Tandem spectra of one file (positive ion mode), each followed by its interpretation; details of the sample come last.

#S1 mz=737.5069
184.0484 : 2.6
306.2664 : 2.7
308.2819 : 13.7
309.2858 : 3.6
323.2921 : 11.9 C21H39O2+
324.2978 : 2.3
325.3092 : 100.0 C21H41O2+
326.3121 : 17.6
437.1832 : 5.8
Annotation: Tentatively the lipid PS 31:1 (C37H70NO10P, [M+NH4]+). (p = 0.53). Retention 5.1 min.

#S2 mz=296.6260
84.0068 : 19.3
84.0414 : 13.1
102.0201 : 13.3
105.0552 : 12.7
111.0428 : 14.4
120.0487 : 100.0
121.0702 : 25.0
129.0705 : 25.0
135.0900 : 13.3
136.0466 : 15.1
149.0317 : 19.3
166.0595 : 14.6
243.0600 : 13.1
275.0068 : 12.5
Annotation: Not annotated. Retention 1.4 min.

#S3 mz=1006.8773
387.0166 : 2.3
443.4167 : 2.4
466.5346 : 4.6 C32H68N+
470.3633 : 3.3
484.7810 : 2.2
520.5062 : 3.0
552.3270 : 2.7
552.6213 : 2.3
555.4570 : 2.4
559.3728 : 2.7
560.4971 : 100.0
561.5005 : 44.6
562.5046 : 13.3
563.5118 : 2.4
Annotation: Ion formula probably C65H116NO6+. Retention 7.7 min.

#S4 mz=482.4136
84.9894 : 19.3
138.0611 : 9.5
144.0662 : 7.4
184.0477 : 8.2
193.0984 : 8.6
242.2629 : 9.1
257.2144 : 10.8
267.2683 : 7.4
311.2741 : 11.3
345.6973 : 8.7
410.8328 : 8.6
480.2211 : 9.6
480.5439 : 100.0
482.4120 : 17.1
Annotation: Low-mass fragments fit 144.0662 C6H10NO3+. Retention 6.7 min.

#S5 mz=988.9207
184.0474 : 5.4
341.1370 : 4.5
358.1273 : 4.5
366.1306 : 4.6
449.3481 : 7.5
451.4117 : 8.4 C29H55O3+
560.4968 : 100.0
561.5034 : 40.6
562.5109 : 11.9
626.7668 : 4.4
664.6127 : 4.5
665.6104 : 4.4 C42H81O5+
806.5621 : 4.3
902.9420 : 6.1
Annotation: Ion formula probably C63H122NO6+. Retention 7.8 min.

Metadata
Sample origin: Homo sapiens
MS platform: maXis
Method: C18 reversed-phase, positive ESI, maXis qTOF
Material: sputum
Project: Cross Sectional CF Sputum Samples
Tags: cystic fibrosis, sputum
